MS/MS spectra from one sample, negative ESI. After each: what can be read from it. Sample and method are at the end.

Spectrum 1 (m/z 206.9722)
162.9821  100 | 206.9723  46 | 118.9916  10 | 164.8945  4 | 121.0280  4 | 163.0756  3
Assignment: Likely inorganic or metal-containing ion. A better scan would help confirm this. Retention time: 487 s. Collision energy 25.

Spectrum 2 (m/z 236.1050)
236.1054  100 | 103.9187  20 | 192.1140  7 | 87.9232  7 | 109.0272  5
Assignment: Likely inorganic or metal-containing ion. A better scan would help confirm this. Retention time: 499 s. Collision energy 25.

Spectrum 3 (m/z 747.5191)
687.5444  100 | 281.2487  79 C18H33O2- | 255.2328  41 C16H31O2- | 747.5187  38 C40H76O10P- (precursor) | 168.0421  17 C8H8O4-• | 152.9948  7 C3H6O5P- | 78.9569  4 | 171.0053  3 | 281.2807  3 | 483.2719  3 | 83.0587  2 | 391.2251  2
Assignment: The ion is C40H76O10P-. Likely class: Glycerophospholipids. The spectrum may be mixed. Retention time: 502 s. Collision energy 25.

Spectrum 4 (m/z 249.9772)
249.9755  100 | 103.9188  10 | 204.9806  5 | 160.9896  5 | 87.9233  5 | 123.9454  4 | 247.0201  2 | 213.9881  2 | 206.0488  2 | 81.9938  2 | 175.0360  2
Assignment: Likely inorganic or metal-containing ion. Retention time: 483 s. Collision energy 25.

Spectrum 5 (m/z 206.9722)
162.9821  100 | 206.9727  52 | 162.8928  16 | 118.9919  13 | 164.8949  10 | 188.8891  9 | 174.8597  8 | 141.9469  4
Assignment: Likely inorganic or metal-containing ion. Retention time: 479 s. Collision energy 25.

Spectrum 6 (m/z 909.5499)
863.6179  100 | 909.5499  97 C49H82O13P- (precursor) | 281.2485  82 C18H33O2- | 773.5323  65 C42H78O10P- | 575.6152  56 | 575.5321  48 | 89.0227  36 | 241.0118  32 C6H10O8P- | 327.2337  32 C22H31O2- | 113.0235  27 C5H5O3- | 886.2119  25 | 366.0150  24 C15H11O9P-• | 194.0851  23 | 102.8793  23
Assignment: Ion formula probably C49H82O13P-. The spectrum may be mixed. Retention time: 485 s. Collision energy 25.

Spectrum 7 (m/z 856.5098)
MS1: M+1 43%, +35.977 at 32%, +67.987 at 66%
856.5086  100 C46H76NNaO10P- (precursor) | 283.2648  72 C18H35O2- | 152.9944  61 CH7NaO5P- | 546.2802  59 C24H46NNaO9P- | 419.2555  51 | 769.4792  29 | 590.2584  17 | 327.2320  13 C22H31O2- | 112.9842  11 | 330.1092  11 C12H22NNaO6P- | 389.4506  11 | 342.8479  10
Assignment: Probably PS 40:6, C46H78NO10P, as [M+Na-2H]-. Another ion of the same compound would help confirm this. Retention time: 491 s. Collision energy 25.

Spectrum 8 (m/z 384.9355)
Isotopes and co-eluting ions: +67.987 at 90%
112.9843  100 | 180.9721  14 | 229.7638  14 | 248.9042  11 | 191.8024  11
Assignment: Likely inorganic or metal-containing ion. Retention time: 478 s. Collision energy 25.

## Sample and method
Species: Homo sapiens
Mass spectrometer: Thermo Q Exactive Orbitrap
Medium: DMEM with 10% fetal bovine serum
Method: negative ion mode
Genotype: STBD1 knockdown (shSTBD1)
Strain: RCC4
Extract: methanol-chloroform lipid extraction
Material: renal cancer cells
Title: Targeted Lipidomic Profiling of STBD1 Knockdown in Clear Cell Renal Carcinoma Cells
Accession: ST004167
